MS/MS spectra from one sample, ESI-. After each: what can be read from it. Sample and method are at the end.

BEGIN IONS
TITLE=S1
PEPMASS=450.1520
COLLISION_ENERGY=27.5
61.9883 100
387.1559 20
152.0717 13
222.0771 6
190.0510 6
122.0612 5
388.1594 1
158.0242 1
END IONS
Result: Small ions: 152.0717 C8H10NO2-, 122.0612 C7H8NO-.

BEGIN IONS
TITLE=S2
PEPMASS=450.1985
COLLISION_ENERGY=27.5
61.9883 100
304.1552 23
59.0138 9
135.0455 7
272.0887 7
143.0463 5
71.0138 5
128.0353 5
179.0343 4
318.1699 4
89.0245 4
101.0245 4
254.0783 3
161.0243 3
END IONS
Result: Small ions: 143.0463 C5H7N2O3-, 128.0353 C5H6NO3-, 71.0138 C3H3O2-, 59.0138 C2H3O2-.

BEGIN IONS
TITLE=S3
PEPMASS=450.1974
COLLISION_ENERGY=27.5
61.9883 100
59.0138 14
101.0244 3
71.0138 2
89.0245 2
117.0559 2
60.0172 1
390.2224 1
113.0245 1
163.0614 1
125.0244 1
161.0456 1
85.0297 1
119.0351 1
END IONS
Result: Candidate ion formulas, none certain: C19H32NO11- (92% of fragment height). Small ions: 59.0138 C2H3O2-.

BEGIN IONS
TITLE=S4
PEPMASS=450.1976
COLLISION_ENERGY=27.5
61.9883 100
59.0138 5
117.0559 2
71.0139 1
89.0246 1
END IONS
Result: Candidate ion formulas, none certain: C19H32NO11- (100% of fragment height). Small ions: 59.0138 C2H3O2-.

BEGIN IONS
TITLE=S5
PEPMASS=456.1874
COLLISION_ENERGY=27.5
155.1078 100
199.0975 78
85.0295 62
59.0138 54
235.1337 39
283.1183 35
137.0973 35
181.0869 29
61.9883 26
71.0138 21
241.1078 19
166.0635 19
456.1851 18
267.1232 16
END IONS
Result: Small ions: 155.1078 C9H15O2-, 137.0973 C9H13O-, 85.0295 C4H5O2-, 71.0138 C3H3O2-, 59.0138 C2H3O2-.

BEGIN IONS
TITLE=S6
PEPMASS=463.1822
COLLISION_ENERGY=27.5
287.1499 100
103.0037 77 C3H3O4-
59.0138 65 C2H3O2-
227.1288 36 C12H19O4-
463.1795 22 C20H31O12- precursor
209.1183 10 C12H17O3-
269.1395 9 C14H21O5-
329.1607 8 C16H25O7-
225.1495 8 C13H21O3-
359.1709 8
288.1533 5
419.1923 5 C19H31O10- loss of CO2
71.0138 5 C3H3O2-
113.0244 4 C5H5O3-
END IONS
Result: C20H31O12-; most likely C20H32O12 as [M-H]-. No structure assigned. (p = 0.98).

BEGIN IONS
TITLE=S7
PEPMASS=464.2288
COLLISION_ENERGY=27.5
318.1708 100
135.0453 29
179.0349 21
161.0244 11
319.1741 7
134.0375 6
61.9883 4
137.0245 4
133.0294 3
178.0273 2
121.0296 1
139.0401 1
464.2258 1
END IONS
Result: Tentative composition C24H34NO8-.

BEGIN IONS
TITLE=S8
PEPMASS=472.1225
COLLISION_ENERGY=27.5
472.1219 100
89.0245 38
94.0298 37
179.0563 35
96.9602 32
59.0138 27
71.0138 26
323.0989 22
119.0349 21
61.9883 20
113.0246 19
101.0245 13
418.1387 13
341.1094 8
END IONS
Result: Candidate ion formulas, none certain: C19H26N3O7S2- (86% of fragment height). Small ions: 113.0246 C5H5O3-, 101.0245 C4H5O3-, 94.0298 C5H4NO-, 89.0245 C3H5O3-, 71.0138 C3H3O2-, 59.0138 C2H3O2-.

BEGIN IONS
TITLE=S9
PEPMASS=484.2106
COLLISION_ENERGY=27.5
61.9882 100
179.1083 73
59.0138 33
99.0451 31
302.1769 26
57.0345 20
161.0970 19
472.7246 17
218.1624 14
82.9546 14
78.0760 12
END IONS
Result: Small ions: 99.0451 C5H7O2-, 59.0138 C2H3O2-, 57.0345 C3H5O-.

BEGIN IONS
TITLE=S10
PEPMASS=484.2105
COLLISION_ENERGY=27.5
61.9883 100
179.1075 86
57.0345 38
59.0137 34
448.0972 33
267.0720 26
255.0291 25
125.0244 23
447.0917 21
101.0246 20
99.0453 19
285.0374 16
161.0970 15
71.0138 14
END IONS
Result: Small ions: 125.0244 C6H5O3-, 101.0246 C4H5O3-, 99.0453 C5H7O2-, 71.0138 C3H3O2-, 59.0137 C2H3O2-, 57.0345 C3H5O-.

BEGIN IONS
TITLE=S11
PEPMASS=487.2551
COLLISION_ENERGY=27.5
487.2547 100 C24H39O10- precursor
59.0138 62 C2H3O2-
183.1025 17 C10H15O3-
139.1129 14 C9H15O-
225.1132 6 C12H17O4-
181.1233 6 C11H17O2-
71.0138 5 C3H3O2-
469.2434 5
89.0245 4 C3H5O3-
101.0246 2
444.1921 2
243.1236 2
113.0244 2
61.9883 2
END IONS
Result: Tentative composition C24H39O10-. (p = 0.79).

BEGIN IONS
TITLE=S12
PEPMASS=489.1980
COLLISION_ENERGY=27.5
243.1236 100 C12H19O5-
284.0326 99
285.0404 91
255.0298 81
405.1765 78
59.0138 71 C2H3O2-
227.0350 43 C13H7O4-
345.1552 41
183.1025 39 C10H15O3-
285.1341 30
139.1130 26 C9H15O-
101.0244 25 C4H5O3-
225.1132 17 C12H17O4-
181.1233 16 C11H17O2-
END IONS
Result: Tentative composition C22H33O12-. (p = 0.90).

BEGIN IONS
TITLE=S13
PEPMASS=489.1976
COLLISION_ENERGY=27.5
59.0138 100 C2H3O2-
163.0613 89 C6H11O5-
101.0245 53 C4H5O3-
73.0295 31 C3H5O2-
71.0138 28 C3H3O2-
89.0245 25 C3H5O3-
205.0716 24 C8H13O6-
103.0402 23 C4H7O3-
429.1758 15
85.0295 13 C4H5O2-
143.0351 12 C6H7O4-
119.0350 10 C4H7O4-
131.0351 10 C5H7O4-
115.0403 8 C5H7O3-
END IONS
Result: Tentatively 2-Phenylethyl D-rutinoside, CC1OC(OCC2OC(OCCc3ccccc3)C(O)C(O)C2O)C(O)C(O)C1O or a related isomer (C20H30O10, [M+CH3COO]-). Likely class: Organooxygen compounds. (p = 0.66).
Ranked candidates for C20H30O10 [M+CH3COO]-: 2-Phenylethyl D-rutinoside, CC1OC(OCC2OC(OCCc3ccccc3)C(O)C(O)C2O)C(O)C(O)C1O 0.66; not listed 0.34

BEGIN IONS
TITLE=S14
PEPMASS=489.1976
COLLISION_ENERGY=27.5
101.0244 100 C4H5O3-
73.0294 21 C3H5O2-
243.1236 15
59.0138 12 C2H3O2-
183.1025 12 C10H15O3-
225.1131 11 C12H17O4-
327.1440 10
71.0138 8 C3H3O2-
285.0402 8
125.0245 7 C6H5O3-
284.0325 7
489.1970 7 C22H33O12- precursor
255.0299 6
327.1811 6
END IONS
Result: C22H33O12-; most likely C22H34O12 as [M-H]-. No structure assigned. (p = 0.77).

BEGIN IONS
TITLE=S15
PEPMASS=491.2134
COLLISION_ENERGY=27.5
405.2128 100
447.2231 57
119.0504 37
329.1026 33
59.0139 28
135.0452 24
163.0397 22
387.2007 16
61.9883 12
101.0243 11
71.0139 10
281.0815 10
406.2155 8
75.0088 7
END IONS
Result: Small ions: 101.0243 C4H5O3-, 75.0088 C2H3O3-, 71.0139 C3H3O2-, 59.0139 C2H3O2-.

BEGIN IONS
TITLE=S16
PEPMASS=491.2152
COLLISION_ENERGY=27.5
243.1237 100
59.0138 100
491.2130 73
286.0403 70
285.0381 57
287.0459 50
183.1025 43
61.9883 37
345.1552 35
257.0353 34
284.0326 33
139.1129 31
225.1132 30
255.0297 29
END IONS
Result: Small ions: 139.1129 C9H15O-, 59.0138 C2H3O2-.

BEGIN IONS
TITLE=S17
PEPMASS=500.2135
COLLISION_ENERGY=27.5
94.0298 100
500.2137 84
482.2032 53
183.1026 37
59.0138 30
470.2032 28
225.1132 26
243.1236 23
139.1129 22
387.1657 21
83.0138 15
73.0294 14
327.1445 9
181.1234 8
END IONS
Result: Neutral losses: H2O to 482.2032, CH2O to 470.2032. Small ions: 139.1129 C9H15O-, 94.0298 C5H4NO-, 83.0138 C4H3O2-, 73.0294 C3H5O2-, 59.0138 C2H3O2-.

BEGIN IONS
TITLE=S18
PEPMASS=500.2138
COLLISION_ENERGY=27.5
225.1131 100 C12H17O4-
183.1025 87 C10H15O3-
59.0138 82 C2H3O2-
243.1236 62 C12H19O5-
500.2136 56 C23H34NO11- precursor
85.0295 41 C4H5O2-
139.1129 41 C9H15O-
327.1449 34 C16H23O7-
61.9883 29
267.1236 29
181.1235 18 C11H17O2-
101.0244 17 C4H5O3-
71.0138 17 C3H3O2-
73.0295 13 C3H5O2-
END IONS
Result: Tentative composition C23H34NO11-. (p = 0.74).

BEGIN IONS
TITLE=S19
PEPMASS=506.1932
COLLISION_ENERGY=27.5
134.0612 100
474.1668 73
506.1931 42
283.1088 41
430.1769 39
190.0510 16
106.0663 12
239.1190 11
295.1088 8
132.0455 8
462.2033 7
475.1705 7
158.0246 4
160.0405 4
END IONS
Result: Small ions: 134.0612 C8H8NO-, 132.0455 C8H6NO-, 106.0663 C7H8N-.

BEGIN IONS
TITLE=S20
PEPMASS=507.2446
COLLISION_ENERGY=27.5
447.2232 100
59.0138 39 C2H3O2-
88.9881 38 C2HO4-
71.0138 34 C3H3O2-
89.0244 25 C3H5O3-
101.0245 24 C4H5O3-
315.1812 15
85.0295 12 C4H5O2-
113.0245 11 C5H5O3-
131.0349 9 C5H7O4-
73.0295 9 C3H5O2-
448.2268 8
161.0455 8 C6H9O5-
61.9883 6
END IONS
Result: C23H39O12-; most likely C21H36O10 as [M+CH3COO]-. No structure assigned. Likely class: Prenol lipids. (p = 0.95).

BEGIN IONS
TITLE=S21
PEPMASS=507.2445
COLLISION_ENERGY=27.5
447.2232 100
59.0138 47 C2H3O2-
71.0138 36 C3H3O2-
101.0244 24 C4H5O3-
89.0244 23 C3H5O3-
315.1808 13
85.0295 12 C4H5O2-
113.0245 11 C5H5O3-
131.0350 11 C5H7O4-
73.0295 10 C3H5O2-
161.0455 9 C6H9O5-
149.0455 9 C5H9O5-
448.2280 7
83.0138 5 C4H3O2-
END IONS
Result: C23H39O12-; most likely C21H36O10 as [M+CH3COO]-. No structure assigned. Likely class: Prenol lipids. (p = 0.96).

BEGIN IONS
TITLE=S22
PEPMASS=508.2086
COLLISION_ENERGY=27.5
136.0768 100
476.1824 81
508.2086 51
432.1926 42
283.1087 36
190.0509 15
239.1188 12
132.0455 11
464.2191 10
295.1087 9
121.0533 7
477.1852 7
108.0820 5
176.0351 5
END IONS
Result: Small ions: 136.0768 C8H10NO-, 132.0455 C8H6NO-, 108.0820 C7H10N-.

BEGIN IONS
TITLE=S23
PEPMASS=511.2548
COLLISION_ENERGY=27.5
103.0037 100 C3H3O4-
511.2545 14 C26H39O10- precursor
59.0138 10 C2H3O2-
335.2226 7
71.0138 6 C3H3O2-
61.9883 5
57.0344 2
377.2339 2
127.0766 2
137.0610 2
155.0712 1
89.0245 1
75.0088 1
221.1542 1
END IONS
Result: Tentative composition C26H39O10-. (p = 0.67).

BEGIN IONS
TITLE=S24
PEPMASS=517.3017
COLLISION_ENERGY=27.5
517.3019 100 C26H45O10- precursor
59.0138 45 C2H3O2-
71.0138 36 C3H3O2-
61.9883 31
499.2914 28 C26H43O9- loss of H2O
101.0245 24 C4H5O3-
183.1025 22 C10H15O3-
85.0295 17 C4H5O2-
113.0246 14 C5H5O3-
139.1128 13 C9H15O-
73.0295 12 C3H5O2-
89.0245 9 C3H5O3-
161.0457 8 C6H9O5-
87.0451 7 C4H7O2-
END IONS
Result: Tentative composition C26H45O10-. (p = 0.82).

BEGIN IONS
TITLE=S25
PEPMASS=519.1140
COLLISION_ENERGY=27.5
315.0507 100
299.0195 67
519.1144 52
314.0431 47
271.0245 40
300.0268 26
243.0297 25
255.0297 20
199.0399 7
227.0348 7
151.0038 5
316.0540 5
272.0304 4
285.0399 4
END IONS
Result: Ion formula C24H23O13-; adduct and structure open.

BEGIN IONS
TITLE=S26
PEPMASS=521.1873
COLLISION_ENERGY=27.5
103.0038 100 C3H3O4-
329.1393 60
59.0138 26 C2H3O2-
521.1892 18 C22H33O14- precursor
71.0139 13 C3H3O2-
175.0764 12 C11H11O2-
160.0530 12 C10H8O2-•
345.1552 10
89.0245 8 C3H5O3-
101.0244 7 C4H5O3-
61.9883 6
178.0629 5
159.0450 4 C10H7O2-
177.0556 4 C10H9O3-
END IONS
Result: C22H33O14-; most likely C22H34O14 as [M-H]-. No structure assigned. (p = 0.88).

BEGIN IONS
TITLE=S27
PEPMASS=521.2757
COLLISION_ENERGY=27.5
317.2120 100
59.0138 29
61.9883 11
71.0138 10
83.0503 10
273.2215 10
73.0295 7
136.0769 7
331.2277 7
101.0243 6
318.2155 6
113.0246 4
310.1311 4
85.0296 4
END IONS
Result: Ion formula C28H41O9-; adduct and structure open.

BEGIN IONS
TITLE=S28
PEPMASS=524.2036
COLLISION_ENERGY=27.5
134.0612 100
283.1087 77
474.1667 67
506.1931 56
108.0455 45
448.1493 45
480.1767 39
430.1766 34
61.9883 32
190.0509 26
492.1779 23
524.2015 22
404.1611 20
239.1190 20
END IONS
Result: Neutral losses: CH4O to 492.1779. Small ions: 134.0612 C8H8NO-, 108.0455 C6H6NO-.

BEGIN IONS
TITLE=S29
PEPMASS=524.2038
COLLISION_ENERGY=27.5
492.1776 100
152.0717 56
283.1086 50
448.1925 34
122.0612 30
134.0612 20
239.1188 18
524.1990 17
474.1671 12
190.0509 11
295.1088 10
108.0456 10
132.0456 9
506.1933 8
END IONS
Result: C27H30N3O8-; most likely C27H31N3O8 as [M-H]-. No structure assigned.

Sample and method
Study organism: Sedum alfredii
Instrument: Q Exactive
Project: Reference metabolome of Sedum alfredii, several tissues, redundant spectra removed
